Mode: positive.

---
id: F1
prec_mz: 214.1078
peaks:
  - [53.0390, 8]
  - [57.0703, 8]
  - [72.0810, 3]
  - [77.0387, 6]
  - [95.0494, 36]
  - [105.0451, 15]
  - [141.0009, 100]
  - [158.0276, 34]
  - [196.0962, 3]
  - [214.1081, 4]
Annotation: Ion formula probably C10H16NO4+. This spectrum alone may not be enough to confirm it. Some main peaks are unassigned, so the spectrum may be mixed. RT 377 s.

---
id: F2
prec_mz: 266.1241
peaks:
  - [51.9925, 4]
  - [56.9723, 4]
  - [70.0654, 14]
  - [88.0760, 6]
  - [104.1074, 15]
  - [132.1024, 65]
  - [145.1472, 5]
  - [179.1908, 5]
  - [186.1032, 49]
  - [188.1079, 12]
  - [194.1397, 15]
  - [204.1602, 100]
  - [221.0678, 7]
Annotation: Low-mass fragments fit 132.1024 C6H14NO2+, 104.1074 C5H14NO+, 88.0760 C4H10NO+, 70.0654 C4H8N+. RT 378 s.

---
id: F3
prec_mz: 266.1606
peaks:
  - [62.0148, 5]
  - [70.0654, 13, "C4H8N+"]
  - [88.0768, 6, "C4H10NO+"]
  - [104.1071, 9, "C5H14NO+"]
  - [132.1024, 67, "C6H14NO2+"]
  - [186.1031, 47]
  - [188.1075, 11]
  - [194.1397, 9, "C8H20NO4+ loss of C3H4O2"]
  - [204.1598, 100, "C10H22NO3+ loss of CH2O3"]
  - [206.0815, 8]
  - [237.9092, 7]
  - [248.0919, 7]
  - [248.1296, 9]
  - [248.1855, 12]
Annotation: Ion formula probably C11H24NO6+. RT 378 s.
Chance of each structure for C11H23NO6 [M+H]+: 0.10 NCCOCCOCCOCCOCCC(=O)O | 0.90 not listed

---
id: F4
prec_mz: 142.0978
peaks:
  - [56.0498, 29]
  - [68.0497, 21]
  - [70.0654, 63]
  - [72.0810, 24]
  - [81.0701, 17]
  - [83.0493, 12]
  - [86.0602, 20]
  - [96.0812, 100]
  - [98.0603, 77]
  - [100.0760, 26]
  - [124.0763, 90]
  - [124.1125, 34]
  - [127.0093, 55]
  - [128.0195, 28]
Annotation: C6H12N3O+; most likely C6H11N3O as [M+H]+. No structure assigned. RT 378 s.

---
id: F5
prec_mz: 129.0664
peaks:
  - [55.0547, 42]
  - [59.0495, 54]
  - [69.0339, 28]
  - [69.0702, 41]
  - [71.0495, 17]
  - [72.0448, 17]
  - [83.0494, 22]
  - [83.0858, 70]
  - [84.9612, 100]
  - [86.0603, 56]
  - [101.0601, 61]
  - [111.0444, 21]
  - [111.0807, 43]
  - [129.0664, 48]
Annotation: Ion formula C5H9N2O2+; adduct and structure open. RT 380 s.

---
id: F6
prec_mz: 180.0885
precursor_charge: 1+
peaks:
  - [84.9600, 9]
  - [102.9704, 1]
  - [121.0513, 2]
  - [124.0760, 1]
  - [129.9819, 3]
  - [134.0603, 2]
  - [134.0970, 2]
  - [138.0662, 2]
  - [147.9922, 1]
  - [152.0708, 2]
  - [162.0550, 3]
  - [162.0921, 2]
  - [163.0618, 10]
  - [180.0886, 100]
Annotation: Ion formula probably C7H10N5O+. This spectrum alone may not be enough to confirm it. RT 381 s.

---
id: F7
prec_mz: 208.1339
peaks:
  - [58.0655, 13, "C3H8N+"]
  - [74.0604, 2]
  - [91.0546, 100, "C7H7+"]
  - [116.0710, 17, "C5H10NO2+ loss of C7H8"]
  - [136.0511, 40]
  - [148.0509, 5]
  - [149.0603, 6, "C9H9O2+ loss of C3H9N"]
  - [151.0765, 3]
  - [190.0611, 13]
  - [208.1338, 30, "C12H18NO2+ (precursor)"]
Annotation: C12H18NO2+; most likely C12H18NO2 as [M]+. No structure assigned. RT 381 s.
Chance of each structure for C12H18NO2 [M]+: 0.18 CC(=O)OC[N+](C)(C)Cc1ccccc1 (in silico) | 0.82 not listed

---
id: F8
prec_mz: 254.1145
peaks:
  - [62.0604, 4, "C2H8NO+"]
  - [70.0652, 2]
  - [87.0444, 2]
  - [104.1073, 3]
  - [154.0619, 2]
  - [193.0729, 4]
  - [198.0880, 100, "C8H12N3O3+ loss of C3H4O"]
  - [208.0971, 3]
  - [212.1037, 8, "C9H14N3O3+ loss of C2H2O"]
  - [218.0817, 3]
  - [223.0832, 9]
  - [236.0920, 3]
  - [237.0990, 40]
  - [240.0954, 3]
Annotation: Ion formula C11H16N3O4+; adduct and structure open. A better scan would help confirm this. RT 383 s.

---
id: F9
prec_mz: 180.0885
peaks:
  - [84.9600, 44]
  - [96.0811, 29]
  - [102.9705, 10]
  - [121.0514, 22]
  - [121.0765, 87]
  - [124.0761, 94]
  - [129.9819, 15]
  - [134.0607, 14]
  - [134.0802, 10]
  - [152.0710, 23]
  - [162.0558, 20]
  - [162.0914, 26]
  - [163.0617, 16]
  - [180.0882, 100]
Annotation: Ion formula probably C7H10N5O+. This spectrum alone may not be enough to confirm it. RT 384 s.

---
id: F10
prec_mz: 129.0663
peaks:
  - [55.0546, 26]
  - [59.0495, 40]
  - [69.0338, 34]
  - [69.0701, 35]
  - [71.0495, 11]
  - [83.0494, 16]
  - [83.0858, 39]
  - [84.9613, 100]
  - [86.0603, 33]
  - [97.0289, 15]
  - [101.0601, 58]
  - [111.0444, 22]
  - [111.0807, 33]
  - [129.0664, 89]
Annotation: Ion formula C5H9N2O2+; adduct and structure open. RT 384 s.

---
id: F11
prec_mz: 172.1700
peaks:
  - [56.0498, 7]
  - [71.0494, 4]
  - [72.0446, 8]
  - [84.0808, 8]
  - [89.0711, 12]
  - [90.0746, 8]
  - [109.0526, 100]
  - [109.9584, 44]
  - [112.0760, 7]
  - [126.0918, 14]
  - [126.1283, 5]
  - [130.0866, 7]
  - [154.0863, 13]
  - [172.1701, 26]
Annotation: Ion formula probably C10H22NO+. Some main peaks are unassigned, so the spectrum may be mixed. RT 385 s.

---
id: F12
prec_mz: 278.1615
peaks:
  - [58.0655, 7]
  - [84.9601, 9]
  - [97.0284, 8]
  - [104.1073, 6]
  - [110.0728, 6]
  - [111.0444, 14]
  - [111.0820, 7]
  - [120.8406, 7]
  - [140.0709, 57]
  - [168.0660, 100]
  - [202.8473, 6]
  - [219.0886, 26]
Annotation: Neutral losses: C3H9N to 219.0886. Low-mass fragments fit 104.1073 C5H14NO+, 58.0655 C3H8N+. RT 385 s.

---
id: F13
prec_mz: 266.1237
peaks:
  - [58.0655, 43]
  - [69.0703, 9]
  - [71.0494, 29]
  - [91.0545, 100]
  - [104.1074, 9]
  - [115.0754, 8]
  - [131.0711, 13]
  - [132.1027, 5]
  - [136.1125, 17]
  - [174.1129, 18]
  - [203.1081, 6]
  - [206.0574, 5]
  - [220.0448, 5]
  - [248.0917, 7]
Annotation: Candidate ion formulas, none certain: C10H20NO7+, score 0.60. Under C10H20NO7+: main product ions: 174.1129 C8H16NO3+, 131.0711 C6H11O3+, 115.0754 C6H11O2+, 91.0545 C7H7+, 71.0494 C4H7O+, 69.0703 C5H9+. RT 386 s.

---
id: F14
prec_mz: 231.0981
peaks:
  - [60.0812, 45, "C3H10N+"]
  - [84.0810, 78, "C5H10N+"]
  - [126.0919, 74, "C7H12NO+"]
  - [127.0506, 52, "C5H7N2O2+"]
  - [127.0875, 56, "C6H11N2O+"]
  - [128.1074, 29, "C7H14NO+"]
  - [128.9543, 63]
  - [130.0868, 93, "C6H12NO2+"]
  - [141.0015, 89]
  - [149.0970, 39]
  - [158.0278, 100]
  - [172.0964, 31, "C8H14NO3+ loss of CHNO2"]
  - [186.1137, 29]
  - [189.1611, 28]
Annotation: Ion formula C9H15N2O5+; adduct and structure open. A better scan would help confirm this. RT 387 s.

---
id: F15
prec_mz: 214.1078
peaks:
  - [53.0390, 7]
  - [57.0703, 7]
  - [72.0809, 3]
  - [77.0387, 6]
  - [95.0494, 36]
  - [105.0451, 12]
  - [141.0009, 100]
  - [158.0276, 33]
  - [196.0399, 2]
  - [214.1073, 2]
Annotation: Ion formula probably C10H16NO4+. This spectrum alone may not be enough to confirm it. Some main peaks are unassigned, so the spectrum may be mixed. RT 388 s.

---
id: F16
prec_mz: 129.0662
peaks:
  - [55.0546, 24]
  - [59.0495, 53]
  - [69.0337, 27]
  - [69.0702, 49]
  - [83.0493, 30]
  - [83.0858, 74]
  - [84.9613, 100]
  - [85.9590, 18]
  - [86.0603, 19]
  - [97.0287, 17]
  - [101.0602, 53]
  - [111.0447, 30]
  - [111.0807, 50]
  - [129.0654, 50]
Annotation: Ion formula C5H9N2O2+; adduct and structure open. RT 388 s.

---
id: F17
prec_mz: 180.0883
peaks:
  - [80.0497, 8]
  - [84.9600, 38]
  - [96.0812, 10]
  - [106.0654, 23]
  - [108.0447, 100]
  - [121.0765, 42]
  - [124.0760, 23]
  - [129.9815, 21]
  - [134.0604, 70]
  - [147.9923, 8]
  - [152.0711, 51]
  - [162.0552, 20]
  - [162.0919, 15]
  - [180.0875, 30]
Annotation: Ion formula probably C7H10N5O+. This spectrum alone may not be enough to confirm it. RT 388 s.

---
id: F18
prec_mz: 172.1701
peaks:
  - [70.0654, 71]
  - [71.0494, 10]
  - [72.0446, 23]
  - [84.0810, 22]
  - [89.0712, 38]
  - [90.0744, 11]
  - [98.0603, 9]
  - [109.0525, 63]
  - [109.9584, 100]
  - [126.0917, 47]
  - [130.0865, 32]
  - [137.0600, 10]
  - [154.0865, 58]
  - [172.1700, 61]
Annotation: Ion formula probably C10H22NO+. RT 389 s.

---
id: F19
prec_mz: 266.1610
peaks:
  - [58.0656, 9, "C3H8N+"]
  - [71.0495, 31, "C4H7O+"]
  - [91.0546, 100, "C7H7+"]
  - [97.0651, 6, "C6H9O+"]
  - [104.1071, 6, "C5H14NO+"]
  - [127.0734, 18]
  - [128.0771, 7]
  - [131.0706, 9, "C6H11O3+"]
  - [136.1126, 15, "C9H14N+"]
  - [139.0733, 15]
  - [140.0772, 10]
  - [170.0819, 10, "C8H12NO3+ loss of C3H12O3"]
  - [174.1132, 24, "C8H16NO3+ loss of C3H8O3"]
  - [220.0975, 4]
Annotation: Ion formula probably C11H24NO6+. A better scan would help confirm this. RT 391 s.

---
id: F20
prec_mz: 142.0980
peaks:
  - [56.0498, 22, "C3H6N+ loss of C3H6N2O"]
  - [68.0496, 12, "C4H6N+ loss of C2H6N2O"]
  - [70.0653, 32, "C4H8N+ loss of C2H4N2O"]
  - [72.0810, 100, "C4H10N+ loss of C2H2N2O"]
  - [86.0601, 12, "C4H8NO+ loss of C2H4N2"]
  - [96.0811, 45]
  - [100.0759, 20, "C5H10NO+ loss of CH2N2"]
  - [114.0916, 12]
  - [114.1028, 15, "C5H12N3+ loss of CO"]
  - [124.0762, 64]
  - [124.0855, 9]
  - [124.1126, 9]
  - [128.0196, 13]
  - [142.0979, 82, "C6H12N3O+ (precursor)"]
Annotation: C6H12N3O+; most likely C6H11N3O as [M+H]+. No structure assigned. RT 391 s.

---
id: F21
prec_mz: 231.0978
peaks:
  - [60.0811, 25, "C3H10N+"]
  - [69.9961, 18]
  - [70.0650, 20, "C4H8N+"]
  - [84.0810, 72, "C5H10N+"]
  - [93.0700, 17, "C7H9+"]
  - [95.0493, 16, "C6H7O+"]
  - [116.0719, 17, "C5H10NO2+"]
  - [126.0918, 39, "C7H12NO+"]
  - [127.0868, 41, "C6H11N2O+"]
  - [128.9539, 39]
  - [130.0868, 60, "C6H12NO2+"]
  - [141.0005, 100]
  - [158.0276, 78]
  - [172.0976, 30, "C8H14NO3+ loss of CHNO2"]
Annotation: Ion formula C9H15N2O5+; adduct and structure open. A better scan would help confirm this. RT 392 s.

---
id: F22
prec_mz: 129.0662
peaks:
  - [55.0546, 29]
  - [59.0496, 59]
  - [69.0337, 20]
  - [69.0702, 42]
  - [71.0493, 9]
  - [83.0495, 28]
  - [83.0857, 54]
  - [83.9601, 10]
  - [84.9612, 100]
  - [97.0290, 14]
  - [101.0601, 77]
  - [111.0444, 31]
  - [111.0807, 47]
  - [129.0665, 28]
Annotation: Ion formula C5H9N2O2+; adduct and structure open. RT 393 s.

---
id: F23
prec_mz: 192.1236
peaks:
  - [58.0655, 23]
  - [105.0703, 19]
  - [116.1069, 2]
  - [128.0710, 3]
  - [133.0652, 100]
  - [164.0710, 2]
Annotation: Ion formula probably C8H18NO4+. This spectrum alone may not be enough to confirm it. RT 393 s.

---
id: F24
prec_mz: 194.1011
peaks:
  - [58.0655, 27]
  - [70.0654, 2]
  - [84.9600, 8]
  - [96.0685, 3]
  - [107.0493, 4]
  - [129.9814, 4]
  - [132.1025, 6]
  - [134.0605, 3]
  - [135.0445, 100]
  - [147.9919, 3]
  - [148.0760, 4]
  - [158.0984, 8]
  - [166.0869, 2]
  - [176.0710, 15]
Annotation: Low-mass fragments fit 132.1025 C6H14NO2+, 58.0655 C3H8N+. RT 395 s.

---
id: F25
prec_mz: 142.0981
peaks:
  - [56.0499, 30, "C3H6N+ loss of C3H6N2O"]
  - [68.0496, 31, "C4H6N+ loss of C2H6N2O"]
  - [70.0655, 50, "C4H8N+ loss of C2H4N2O"]
  - [72.0810, 39, "C4H10N+ loss of C2H2N2O"]
  - [84.0446, 100, "C4H6NO+ loss of C2H6N2"]
  - [86.0603, 20, "C4H8NO+ loss of C2H4N2"]
  - [96.0446, 19, "C5H6NO+ loss of CH6N2"]
  - [96.0811, 66]
  - [98.0601, 17, "C5H8NO+ loss of CH4N2"]
  - [100.0759, 27, "C5H10NO+ loss of CH2N2"]
  - [114.0553, 16]
  - [114.0917, 52]
  - [124.0761, 32]
  - [128.0199, 21]
Annotation: C6H12N3O+; most likely C6H11N3O as [M+H]+. No structure assigned. RT 395 s.

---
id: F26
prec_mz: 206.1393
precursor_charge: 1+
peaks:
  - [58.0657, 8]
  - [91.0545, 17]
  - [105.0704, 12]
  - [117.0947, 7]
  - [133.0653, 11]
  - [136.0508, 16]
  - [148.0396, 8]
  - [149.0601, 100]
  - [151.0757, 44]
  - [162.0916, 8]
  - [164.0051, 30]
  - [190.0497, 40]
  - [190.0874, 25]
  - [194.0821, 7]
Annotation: Low-mass fragments fit 58.0657 C3H8N+. RT 396 s.

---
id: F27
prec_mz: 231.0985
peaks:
  - [60.0812, 21, "C3H10N+"]
  - [83.0601, 23, "C4H7N2+"]
  - [84.0811, 95, "C5H10N+"]
  - [92.8831, 22]
  - [109.0767, 23, "C6H9N2+"]
  - [117.8590, 20]
  - [126.0918, 41, "C7H12NO+"]
  - [127.0869, 54, "C6H11N2O+"]
  - [128.9541, 39]
  - [130.0869, 86, "C6H12NO2+"]
  - [141.0009, 100]
  - [158.0275, 92]
  - [172.0970, 27, "C8H14NO3+ loss of CHNO2"]
  - [185.0720, 43]
Annotation: Ion formula C9H15N2O5+; adduct and structure open. A better scan would help confirm this. RT 396 s.

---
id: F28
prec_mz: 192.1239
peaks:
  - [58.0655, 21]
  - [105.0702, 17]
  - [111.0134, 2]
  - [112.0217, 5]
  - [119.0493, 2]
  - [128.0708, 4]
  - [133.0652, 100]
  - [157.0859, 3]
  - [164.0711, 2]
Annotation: Ion formula probably C8H18NO4+. This spectrum alone may not be enough to confirm it. RT 397 s.

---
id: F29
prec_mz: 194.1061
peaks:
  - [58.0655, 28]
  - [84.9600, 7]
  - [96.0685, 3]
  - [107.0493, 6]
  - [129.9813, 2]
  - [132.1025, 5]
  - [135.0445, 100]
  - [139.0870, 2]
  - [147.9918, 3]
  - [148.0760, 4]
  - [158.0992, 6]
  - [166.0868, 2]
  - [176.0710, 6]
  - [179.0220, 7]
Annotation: Low-mass fragments fit 58.0655 C3H8N+. RT 397 s.

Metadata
MS platform: Q Exactive
Preparation in this study: Wastewater effluent samples, LC-HRMS/MS on Q Exactive, positive ionisation mode.
Material: wastewater effluent
Method: positive mode LC-MS/MS Q Exactive
Title: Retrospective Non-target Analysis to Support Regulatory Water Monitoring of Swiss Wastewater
Keywords: wastewater, wastewater effluent
Repository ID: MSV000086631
